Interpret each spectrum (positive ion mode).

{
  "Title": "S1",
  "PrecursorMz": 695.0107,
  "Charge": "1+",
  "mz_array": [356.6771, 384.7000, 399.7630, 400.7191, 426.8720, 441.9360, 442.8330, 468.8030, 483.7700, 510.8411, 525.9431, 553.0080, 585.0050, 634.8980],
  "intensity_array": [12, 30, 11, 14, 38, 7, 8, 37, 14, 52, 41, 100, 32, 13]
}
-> Likely inorganic or metal-containing ion. Confidence 0.65. It comes off at 2305 s.

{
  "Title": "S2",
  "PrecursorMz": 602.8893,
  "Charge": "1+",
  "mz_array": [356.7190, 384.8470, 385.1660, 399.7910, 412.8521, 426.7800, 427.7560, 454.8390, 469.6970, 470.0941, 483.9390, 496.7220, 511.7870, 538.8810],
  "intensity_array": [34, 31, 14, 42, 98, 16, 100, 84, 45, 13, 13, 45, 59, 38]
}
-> Likely inorganic or metal-containing ion. Confidence 0.65. It comes off at 2308 s.

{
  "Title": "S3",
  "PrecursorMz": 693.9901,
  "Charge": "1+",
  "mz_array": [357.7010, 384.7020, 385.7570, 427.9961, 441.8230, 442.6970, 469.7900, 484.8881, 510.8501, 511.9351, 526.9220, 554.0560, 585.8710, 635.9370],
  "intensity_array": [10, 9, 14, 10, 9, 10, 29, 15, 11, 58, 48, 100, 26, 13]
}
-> Likely inorganic or metal-containing ion. Confidence 0.65. It comes off at 2305 s.

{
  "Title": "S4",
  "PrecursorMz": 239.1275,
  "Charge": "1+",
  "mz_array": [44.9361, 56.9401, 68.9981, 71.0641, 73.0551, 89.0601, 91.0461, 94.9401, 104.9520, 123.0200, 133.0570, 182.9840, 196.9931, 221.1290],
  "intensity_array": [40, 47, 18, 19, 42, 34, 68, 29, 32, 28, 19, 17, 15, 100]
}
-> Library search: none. No formula scored well. It comes off at 2305 s.

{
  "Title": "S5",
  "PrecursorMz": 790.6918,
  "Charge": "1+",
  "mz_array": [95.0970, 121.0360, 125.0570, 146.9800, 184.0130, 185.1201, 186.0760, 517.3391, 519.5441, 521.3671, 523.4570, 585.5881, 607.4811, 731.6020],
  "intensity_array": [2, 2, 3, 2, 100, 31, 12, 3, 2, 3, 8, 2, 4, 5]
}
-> Ion formula probably C49H92NO6+. A better scan would help confirm this. Much of the strong signal is not assigned to this ion. It comes off at 2305 s.

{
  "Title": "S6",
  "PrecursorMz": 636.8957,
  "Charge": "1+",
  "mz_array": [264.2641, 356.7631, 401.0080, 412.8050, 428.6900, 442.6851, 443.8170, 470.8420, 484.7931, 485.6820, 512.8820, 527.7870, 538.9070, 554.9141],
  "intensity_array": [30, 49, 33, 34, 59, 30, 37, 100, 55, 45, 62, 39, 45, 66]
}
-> Likely inorganic or metal-containing ion. Confidence 0.65. It comes off at 2304 s.

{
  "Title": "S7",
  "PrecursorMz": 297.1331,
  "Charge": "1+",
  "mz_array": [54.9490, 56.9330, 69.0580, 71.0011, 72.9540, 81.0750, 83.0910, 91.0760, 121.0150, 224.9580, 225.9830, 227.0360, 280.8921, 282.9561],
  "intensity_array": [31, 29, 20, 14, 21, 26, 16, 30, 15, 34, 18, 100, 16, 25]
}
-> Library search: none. No formula scored well. It comes off at 2306 s.

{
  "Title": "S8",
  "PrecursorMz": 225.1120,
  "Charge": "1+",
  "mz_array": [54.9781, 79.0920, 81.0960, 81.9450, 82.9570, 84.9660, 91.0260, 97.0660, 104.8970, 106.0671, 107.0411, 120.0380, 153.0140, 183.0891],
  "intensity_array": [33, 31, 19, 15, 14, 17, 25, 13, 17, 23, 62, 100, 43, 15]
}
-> Ion formula C12H17O4+; adduct and structure open. A better scan would help confirm this. Much of the strong signal is not assigned to this ion. It comes off at 2306 s.

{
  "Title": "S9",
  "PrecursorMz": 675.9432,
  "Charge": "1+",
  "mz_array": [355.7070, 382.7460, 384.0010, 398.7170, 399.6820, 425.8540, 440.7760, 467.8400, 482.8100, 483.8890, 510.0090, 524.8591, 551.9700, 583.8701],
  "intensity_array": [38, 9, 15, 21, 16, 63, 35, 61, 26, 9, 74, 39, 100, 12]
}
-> Likely inorganic or metal-containing ion. Confidence 0.65. It comes off at 2306 s.

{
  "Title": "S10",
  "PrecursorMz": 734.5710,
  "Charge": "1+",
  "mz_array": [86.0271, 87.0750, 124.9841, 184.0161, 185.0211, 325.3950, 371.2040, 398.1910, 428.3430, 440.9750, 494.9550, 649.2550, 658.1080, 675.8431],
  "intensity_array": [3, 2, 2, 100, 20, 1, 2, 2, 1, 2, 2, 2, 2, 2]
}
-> Ion formula probably C40H81NO8P+. Confidence 0.66. It comes off at 2304 s.

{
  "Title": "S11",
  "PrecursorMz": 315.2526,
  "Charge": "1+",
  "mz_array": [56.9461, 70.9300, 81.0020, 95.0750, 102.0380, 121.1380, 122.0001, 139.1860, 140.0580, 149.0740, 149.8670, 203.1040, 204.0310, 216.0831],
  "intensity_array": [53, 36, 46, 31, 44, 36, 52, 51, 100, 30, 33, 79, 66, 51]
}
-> Ion formula probably C18H35O4+. A better scan would help confirm this. Much of the strong signal is not assigned to this ion. It comes off at 2307 s.

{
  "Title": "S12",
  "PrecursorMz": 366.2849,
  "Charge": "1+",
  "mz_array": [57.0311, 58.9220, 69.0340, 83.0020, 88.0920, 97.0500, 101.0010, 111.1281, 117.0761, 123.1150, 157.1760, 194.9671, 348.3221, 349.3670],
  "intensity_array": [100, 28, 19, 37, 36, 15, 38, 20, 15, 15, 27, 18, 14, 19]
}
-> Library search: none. No formula scored well. It comes off at 2306 s.

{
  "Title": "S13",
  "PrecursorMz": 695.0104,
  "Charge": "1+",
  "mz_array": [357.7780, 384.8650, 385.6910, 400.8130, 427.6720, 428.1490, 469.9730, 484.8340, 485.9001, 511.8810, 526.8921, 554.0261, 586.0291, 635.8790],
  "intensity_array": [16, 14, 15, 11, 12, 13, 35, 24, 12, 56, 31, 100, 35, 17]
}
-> Likely inorganic or metal-containing ion. Confidence 0.65. It comes off at 2307 s.

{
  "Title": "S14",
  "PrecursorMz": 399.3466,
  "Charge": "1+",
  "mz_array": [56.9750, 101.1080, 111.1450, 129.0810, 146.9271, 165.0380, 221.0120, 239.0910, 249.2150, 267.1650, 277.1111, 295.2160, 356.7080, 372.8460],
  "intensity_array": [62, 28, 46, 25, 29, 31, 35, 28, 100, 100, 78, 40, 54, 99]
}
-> Ion formula probably C24H47O4+. Much of the strong signal is not assigned to this ion. It comes off at 2305 s.

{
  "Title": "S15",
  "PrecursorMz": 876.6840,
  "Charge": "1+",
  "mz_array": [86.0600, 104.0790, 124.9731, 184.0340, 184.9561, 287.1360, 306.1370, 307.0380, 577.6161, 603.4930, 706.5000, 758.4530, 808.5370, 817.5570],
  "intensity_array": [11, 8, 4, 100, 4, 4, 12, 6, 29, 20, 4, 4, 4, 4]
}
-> Ion formula probably C52H95NO7P+. A better scan would help confirm this. Much of the strong signal is not assigned to this ion. It comes off at 2305 s.

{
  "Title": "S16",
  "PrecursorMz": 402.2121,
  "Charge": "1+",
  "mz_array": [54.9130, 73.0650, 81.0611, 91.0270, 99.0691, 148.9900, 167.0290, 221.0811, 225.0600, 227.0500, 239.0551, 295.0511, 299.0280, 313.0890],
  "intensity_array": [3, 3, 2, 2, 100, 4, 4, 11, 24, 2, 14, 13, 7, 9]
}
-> Likely siloxane background ion. A better scan would help confirm this. Confidence 0.93. It comes off at 2308 s.

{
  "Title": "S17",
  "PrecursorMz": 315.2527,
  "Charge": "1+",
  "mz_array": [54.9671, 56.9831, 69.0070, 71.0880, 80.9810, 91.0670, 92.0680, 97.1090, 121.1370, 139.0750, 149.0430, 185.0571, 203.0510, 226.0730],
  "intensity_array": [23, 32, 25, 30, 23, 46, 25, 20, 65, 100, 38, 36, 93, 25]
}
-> Ion formula probably C18H35O4+. Much of the strong signal is not assigned to this ion. It comes off at 2305 s.

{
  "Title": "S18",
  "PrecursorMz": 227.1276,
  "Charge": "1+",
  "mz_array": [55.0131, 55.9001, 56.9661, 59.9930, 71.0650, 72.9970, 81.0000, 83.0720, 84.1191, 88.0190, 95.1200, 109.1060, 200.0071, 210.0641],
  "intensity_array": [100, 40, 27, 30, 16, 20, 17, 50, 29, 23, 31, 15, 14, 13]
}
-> Ion formula C12H19O4+; adduct and structure open. A better scan would help confirm this. Much of the strong signal is not assigned to this ion. It comes off at 2306 s.

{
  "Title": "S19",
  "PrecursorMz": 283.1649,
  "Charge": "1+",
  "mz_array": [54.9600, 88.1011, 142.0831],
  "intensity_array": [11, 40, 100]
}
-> Ion formula probably C14H23N2O4+. A better scan would help confirm this. Much of the strong signal is not assigned to this ion. It comes off at 2307 s.

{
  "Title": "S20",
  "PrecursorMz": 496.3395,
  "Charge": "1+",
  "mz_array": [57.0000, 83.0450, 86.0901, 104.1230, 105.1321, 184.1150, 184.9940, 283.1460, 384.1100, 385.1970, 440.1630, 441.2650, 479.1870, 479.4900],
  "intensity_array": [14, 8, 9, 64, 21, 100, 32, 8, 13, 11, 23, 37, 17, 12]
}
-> Ion formula probably C24H51NO7P+. A better scan would help confirm this. Much of the strong signal is not assigned to this ion. It comes off at 2307 s.

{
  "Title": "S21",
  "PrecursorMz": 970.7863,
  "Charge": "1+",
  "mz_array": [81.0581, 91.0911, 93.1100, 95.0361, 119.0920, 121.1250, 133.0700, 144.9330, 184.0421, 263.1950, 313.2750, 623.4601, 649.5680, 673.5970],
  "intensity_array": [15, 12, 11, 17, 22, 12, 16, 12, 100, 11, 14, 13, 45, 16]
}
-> Ion formula probably C63H104NO6+. It comes off at 2305 s.

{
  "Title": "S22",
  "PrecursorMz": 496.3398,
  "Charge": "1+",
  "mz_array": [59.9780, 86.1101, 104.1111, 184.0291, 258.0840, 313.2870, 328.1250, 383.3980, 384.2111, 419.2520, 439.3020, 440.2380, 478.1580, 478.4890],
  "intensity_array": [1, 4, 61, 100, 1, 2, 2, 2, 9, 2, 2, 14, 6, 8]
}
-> Ion formula C24H51NO7P+; adduct and structure open. It comes off at 2305 s.

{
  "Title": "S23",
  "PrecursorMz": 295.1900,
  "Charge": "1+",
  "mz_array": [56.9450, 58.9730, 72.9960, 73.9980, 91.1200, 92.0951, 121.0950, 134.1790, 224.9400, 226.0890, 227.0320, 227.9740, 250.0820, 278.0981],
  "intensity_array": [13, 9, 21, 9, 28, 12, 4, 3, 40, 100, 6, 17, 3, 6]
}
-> Likely siloxane background ion. A better scan would help confirm this. Confidence 0.93. It comes off at 2305 s.

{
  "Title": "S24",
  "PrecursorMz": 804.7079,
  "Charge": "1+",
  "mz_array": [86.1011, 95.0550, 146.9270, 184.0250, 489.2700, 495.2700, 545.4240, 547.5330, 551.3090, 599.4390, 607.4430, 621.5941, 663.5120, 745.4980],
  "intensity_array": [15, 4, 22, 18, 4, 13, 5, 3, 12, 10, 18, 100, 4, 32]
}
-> Ion formula probably C50H94NO6+. It comes off at 2306 s.

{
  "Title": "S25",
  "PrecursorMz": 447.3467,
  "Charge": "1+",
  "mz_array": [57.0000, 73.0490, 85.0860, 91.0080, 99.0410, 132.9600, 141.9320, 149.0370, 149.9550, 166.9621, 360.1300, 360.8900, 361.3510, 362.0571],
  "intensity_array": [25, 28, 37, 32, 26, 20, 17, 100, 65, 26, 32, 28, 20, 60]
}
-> Ion formula probably C28H47O4+. Much of the strong signal is not assigned to this ion. It comes off at 2306 s.

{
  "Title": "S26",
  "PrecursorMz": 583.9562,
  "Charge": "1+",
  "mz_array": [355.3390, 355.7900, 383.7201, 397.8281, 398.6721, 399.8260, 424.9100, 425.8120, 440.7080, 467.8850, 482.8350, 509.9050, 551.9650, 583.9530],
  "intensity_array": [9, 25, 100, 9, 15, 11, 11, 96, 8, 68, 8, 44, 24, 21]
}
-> Likely inorganic or metal-containing ion. Confidence 0.65. It comes off at 2305 s.

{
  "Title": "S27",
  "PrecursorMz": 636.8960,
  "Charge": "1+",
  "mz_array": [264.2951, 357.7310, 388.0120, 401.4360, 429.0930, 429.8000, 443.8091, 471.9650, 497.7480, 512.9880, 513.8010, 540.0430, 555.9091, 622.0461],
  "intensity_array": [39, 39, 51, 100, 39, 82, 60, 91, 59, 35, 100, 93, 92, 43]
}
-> Likely inorganic or metal-containing ion. Confidence 0.65. It comes off at 2306 s.

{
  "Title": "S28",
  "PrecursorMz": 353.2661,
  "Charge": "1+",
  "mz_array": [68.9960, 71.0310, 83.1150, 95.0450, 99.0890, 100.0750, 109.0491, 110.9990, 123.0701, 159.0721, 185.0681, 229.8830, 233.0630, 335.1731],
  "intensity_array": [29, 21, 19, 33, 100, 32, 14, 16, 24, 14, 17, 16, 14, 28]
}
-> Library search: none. No formula scored well. It comes off at 2306 s.

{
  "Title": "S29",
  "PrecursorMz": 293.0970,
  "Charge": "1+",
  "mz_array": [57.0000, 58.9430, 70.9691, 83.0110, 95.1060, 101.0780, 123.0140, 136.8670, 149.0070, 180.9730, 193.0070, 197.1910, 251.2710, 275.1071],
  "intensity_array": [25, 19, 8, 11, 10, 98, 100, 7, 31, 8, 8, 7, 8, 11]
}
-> Ion formula C19H14FO2+; adduct and structure open. A better scan would help confirm this. Much of the strong signal is not assigned to this ion. It comes off at 2307 s.

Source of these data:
Organism or sample type: Homo sapiens
MS platform: Orbitrap Eclipse
Study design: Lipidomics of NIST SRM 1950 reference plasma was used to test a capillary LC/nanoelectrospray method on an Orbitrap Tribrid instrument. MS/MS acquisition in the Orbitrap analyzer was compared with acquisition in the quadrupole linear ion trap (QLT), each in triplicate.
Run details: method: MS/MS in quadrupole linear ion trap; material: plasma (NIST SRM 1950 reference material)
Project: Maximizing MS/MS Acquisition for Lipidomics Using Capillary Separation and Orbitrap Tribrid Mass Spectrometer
Keywords: lipidomics, nanoLC, tribrid instrument
